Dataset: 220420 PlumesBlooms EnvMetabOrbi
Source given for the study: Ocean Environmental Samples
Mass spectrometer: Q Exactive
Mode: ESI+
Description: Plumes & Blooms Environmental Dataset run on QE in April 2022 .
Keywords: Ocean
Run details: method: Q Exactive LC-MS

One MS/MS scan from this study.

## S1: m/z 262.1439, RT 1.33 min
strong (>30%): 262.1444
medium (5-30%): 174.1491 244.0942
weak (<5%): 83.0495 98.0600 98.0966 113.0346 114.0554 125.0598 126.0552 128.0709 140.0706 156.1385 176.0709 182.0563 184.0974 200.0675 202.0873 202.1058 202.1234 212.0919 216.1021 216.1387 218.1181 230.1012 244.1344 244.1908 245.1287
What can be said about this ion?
Composition C15H20NO3+; not identified further.
